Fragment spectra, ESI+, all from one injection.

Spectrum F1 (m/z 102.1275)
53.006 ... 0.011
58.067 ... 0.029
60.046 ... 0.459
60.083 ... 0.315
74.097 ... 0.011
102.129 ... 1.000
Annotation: Tentative composition C6H16N+. Observed at 590 s.

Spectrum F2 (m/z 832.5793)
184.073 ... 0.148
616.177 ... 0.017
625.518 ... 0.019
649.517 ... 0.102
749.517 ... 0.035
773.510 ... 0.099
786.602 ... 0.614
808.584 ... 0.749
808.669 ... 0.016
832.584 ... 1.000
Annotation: Tentative composition C46H84NNaO8P+. This scan alone may not settle the call. Observed at 579 s.

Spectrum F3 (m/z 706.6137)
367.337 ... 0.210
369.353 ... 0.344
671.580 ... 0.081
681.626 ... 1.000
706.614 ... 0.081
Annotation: Ion formula C47H80NO3+; adduct and structure open. This scan alone may not settle the call. Some main peaks are unassigned, so the spectrum may be mixed. Observed at 559 s.

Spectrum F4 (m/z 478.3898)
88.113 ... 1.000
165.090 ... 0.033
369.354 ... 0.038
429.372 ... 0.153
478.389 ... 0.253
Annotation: Tentative composition C29H52NO4+. Confidence 0.59. Observed at 590 s.
Fragment ions: 88.113 = C5H14N+; 478.389 = C29H52NO4+ precursor

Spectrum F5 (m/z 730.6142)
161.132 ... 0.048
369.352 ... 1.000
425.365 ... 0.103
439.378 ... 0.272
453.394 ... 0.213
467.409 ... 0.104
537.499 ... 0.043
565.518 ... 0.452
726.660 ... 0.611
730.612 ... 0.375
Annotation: Tentative composition C49H80NO3+. Likely class: Steroids and steroid derivatives. Confidence 0.77. Observed at 582 s.
Fragment ions: 161.132 = C12H17+; 369.352 = C27H45+; 537.499 = C38H65O+; 730.612 = C49H80NO3+ precursor

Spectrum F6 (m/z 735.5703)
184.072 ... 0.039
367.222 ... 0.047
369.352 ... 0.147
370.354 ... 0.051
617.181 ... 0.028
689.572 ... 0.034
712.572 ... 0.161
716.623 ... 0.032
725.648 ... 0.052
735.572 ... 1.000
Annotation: Tentative composition C49H76NaO3+. This ion alone may not settle the call. Observed at 552 s.

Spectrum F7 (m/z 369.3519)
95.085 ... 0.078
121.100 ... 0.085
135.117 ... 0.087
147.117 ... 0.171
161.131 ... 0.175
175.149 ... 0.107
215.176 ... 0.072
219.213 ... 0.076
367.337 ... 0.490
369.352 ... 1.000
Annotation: Ion formula C27H45+; adduct and structure open. Observed at 590 s.

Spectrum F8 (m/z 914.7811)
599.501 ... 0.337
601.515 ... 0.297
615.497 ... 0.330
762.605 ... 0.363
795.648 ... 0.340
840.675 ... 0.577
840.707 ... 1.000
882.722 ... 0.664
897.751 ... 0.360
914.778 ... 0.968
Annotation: Tentative composition C57H104NO7+. This scan alone may not settle the call. Confidence 0.89. Observed at 576 s.
Fragment ions: 599.501 = C39H67O4+; 601.515 = C39H69O4+; 615.497 = C39H67O5+; 840.707 = C53H94NO6+; 897.751 = C57H101O7+; 914.778 = C57H104NO7+ precursor

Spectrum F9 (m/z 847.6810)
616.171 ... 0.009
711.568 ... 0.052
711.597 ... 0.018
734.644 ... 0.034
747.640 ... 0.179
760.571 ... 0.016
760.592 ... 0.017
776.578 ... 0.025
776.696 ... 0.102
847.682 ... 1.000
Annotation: Tentative composition C53H92NaO6+. Observed at 591 s.
Fragment ions: 711.597 = C46H79O5+; 847.682 = C53H92NaO6+ precursor

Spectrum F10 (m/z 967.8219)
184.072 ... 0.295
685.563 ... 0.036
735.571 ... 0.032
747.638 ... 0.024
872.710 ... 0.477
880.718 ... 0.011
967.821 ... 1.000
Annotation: Tentative composition C57H112N2O7P+. Observed at 553 s.

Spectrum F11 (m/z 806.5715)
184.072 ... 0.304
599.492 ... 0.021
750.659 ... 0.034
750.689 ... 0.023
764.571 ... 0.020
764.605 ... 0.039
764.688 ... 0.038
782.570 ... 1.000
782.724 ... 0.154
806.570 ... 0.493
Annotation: Ion formula C46H81NO8P+; adduct and structure open. Observed at 573 s.

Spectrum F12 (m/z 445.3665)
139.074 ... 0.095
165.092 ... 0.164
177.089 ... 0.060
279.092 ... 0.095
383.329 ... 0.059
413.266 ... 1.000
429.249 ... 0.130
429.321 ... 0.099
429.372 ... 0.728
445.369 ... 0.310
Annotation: Ion formula C29H49O3+; adduct and structure open. This scan alone may not settle the call. Observed at 577 s.

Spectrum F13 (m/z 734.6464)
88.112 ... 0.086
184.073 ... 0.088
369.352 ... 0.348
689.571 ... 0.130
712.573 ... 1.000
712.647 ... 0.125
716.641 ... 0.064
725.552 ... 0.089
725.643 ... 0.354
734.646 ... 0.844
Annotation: Tentative composition C49H84NO3+. This scan alone may not settle the call. Observed at 552 s.

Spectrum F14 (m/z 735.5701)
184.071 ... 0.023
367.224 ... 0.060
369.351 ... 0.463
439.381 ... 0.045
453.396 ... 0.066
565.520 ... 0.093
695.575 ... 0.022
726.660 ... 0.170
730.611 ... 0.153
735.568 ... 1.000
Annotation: Probably CE 22:6;O, C49H76O3, as [M+Na]+. This ion alone may not settle the call. Confidence 0.71. Observed at 582 s.

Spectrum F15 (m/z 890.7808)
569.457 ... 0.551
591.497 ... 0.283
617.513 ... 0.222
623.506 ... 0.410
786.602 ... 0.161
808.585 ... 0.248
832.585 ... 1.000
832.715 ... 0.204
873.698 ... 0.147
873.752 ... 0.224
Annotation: Ion formula C55H104NO7+; adduct and structure open. Observed at 579 s.

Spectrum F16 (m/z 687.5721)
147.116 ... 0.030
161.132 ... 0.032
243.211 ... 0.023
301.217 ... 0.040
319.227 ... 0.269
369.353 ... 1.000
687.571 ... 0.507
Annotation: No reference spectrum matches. Candidate ion formulas, none certain: C40H80O6P+, score 0.26; C47H75O3+, score 0.22. Observed at 565 s.

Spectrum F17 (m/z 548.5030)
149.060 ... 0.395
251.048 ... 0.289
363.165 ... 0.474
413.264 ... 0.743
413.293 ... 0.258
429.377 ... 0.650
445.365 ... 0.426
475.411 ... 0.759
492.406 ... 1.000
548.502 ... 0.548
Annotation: Ion formula C35H66NO3+; adduct and structure open. This scan alone may not settle the call. Some main peaks are unassigned, so the spectrum may be mixed. Observed at 577 s.

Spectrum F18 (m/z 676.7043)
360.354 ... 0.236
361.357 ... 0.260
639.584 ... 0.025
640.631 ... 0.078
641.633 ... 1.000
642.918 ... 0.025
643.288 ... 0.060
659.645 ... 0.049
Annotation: Likely inorganic or metal-containing ion. Confidence 0.80. Observed at 559 s.

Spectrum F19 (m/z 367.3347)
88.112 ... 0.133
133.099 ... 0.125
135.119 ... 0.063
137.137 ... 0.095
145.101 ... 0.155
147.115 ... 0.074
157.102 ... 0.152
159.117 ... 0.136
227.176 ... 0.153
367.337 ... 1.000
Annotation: Tentative composition C27H43+. This scan alone may not settle the call. Observed at 590 s.

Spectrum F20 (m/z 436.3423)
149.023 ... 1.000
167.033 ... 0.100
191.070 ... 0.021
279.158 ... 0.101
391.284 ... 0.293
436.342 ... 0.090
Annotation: Ion C26H46NO4+, likely [M+NH4]+ of C26H42O4; structure open. Likely class: Benzene and substituted derivatives. This scan alone may not settle the call. Confidence 0.88. Observed at 588 s.
Fragment ions: 149.023 = C8H5O3+; 167.033 = C8H7O4+; 279.158 = C16H23O4+; 391.284 = C24H39O4+; 436.342 = C26H46NO4+ precursor

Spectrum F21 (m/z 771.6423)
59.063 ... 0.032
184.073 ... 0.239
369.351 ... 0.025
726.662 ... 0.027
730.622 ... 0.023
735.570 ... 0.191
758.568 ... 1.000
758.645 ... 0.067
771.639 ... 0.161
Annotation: Tentative composition C44H88N2O6P+. Some main peaks are unassigned, so the spectrum may be mixed. Observed at 582 s.

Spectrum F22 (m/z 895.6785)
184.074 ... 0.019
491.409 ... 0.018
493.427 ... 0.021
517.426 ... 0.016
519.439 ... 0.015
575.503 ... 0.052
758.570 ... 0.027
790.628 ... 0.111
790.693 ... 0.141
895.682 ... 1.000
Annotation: Tentative composition C57H92NaO6+. Observed at 583 s.

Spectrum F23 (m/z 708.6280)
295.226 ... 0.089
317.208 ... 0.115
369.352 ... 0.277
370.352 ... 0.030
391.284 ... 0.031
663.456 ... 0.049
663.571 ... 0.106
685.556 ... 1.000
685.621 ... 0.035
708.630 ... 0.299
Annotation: Ion formula C47H82NO3+; adduct and structure open. This scan alone may not settle the call. Some main peaks are unassigned, so the spectrum may be mixed. Observed at 572 s.

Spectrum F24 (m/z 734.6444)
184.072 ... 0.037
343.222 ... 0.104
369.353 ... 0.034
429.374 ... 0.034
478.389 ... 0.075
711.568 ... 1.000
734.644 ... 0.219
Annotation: Tentative composition C49H84NO3+. This scan alone may not settle the call. Some main peaks are unassigned, so the spectrum may be mixed. Observed at 591 s.

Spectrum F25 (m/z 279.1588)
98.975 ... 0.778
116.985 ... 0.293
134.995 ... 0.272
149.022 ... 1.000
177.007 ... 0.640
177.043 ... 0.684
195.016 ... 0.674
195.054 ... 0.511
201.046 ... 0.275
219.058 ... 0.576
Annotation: Ion C16H23O4+, likely [M+H]+ of C16H22O4; structure open. Some main peaks are unassigned, so the spectrum may be mixed. Observed at 577 s.

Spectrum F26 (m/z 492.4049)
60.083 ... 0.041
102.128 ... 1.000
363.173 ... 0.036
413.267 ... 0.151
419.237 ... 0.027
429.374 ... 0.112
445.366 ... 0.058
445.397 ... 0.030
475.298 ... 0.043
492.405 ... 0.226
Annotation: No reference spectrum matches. Candidate ion formulas, none certain: C30H54NO4+, score 0.52. If right, neutral C30H53NO4, [M+H]+. If C30H54NO4+: fragments: 445.366 C29H49O3+, 429.374 C29H49O2+, 102.128 C6H16N+. Observed at 577 s.

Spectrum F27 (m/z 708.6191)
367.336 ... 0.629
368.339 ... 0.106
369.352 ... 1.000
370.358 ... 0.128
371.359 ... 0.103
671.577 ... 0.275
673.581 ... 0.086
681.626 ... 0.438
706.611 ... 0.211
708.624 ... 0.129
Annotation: A weak lead: CE 20:4;O, C47H76O3, [M+NH4]+. What was isolated is the M+2 isotope of that ion. Confidence 0.58. Observed at 560 s.

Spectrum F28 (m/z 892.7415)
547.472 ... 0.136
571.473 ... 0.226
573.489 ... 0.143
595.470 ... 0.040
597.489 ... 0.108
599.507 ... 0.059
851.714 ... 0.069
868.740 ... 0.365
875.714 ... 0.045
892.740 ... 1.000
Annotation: Ion formula C57H98NO6+; adduct and structure open. Likely class: Glycerolipids. Confidence 0.99. Observed at 591 s.
Fragment ions: 547.472 = C35H63O4+; 571.473 = C37H63O4+; 573.489 = C37H65O4+; 595.470 = C39H63O4+; 597.489 = C39H65O4+; 851.714 = C55H95O6+; 875.714 = C57H95O6+; 892.740 = C57H98NO6+ precursor

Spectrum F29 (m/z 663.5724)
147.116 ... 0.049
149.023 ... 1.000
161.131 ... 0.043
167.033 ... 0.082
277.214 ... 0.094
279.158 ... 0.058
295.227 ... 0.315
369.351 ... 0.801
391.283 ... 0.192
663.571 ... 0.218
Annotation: Ion C45H75O3+, likely [M+H]+ of C45H74O3; structure open. Likely class: Steroids and steroid derivatives. Confidence 0.98. Observed at 572 s.
Fragment ions: 147.116 = C11H15+; 149.023 = C8H5O3+; 161.131 = C12H17+; 277.214 = C18H29O2+; 295.227 = C18H31O3+; 369.351 = C27H45+; 663.571 = C45H75O3+ precursor

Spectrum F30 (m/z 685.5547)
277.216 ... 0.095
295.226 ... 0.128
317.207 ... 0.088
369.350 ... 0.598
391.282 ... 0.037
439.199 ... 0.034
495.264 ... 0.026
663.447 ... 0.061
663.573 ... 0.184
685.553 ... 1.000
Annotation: Ion C45H74NaO3+, likely [M+Na]+ of C45H74O3; structure open. Likely class: Steroids and steroid derivatives. Confidence 0.80. Observed at 572 s.
Fragment ions: 317.207 = C18H30NaO3+; 685.553 = C45H74NaO3+ precursor

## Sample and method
Species: Mus musculus
Run details: material: plasma; time: 10 months; treatment: maternal Western diet plus BPA
Study: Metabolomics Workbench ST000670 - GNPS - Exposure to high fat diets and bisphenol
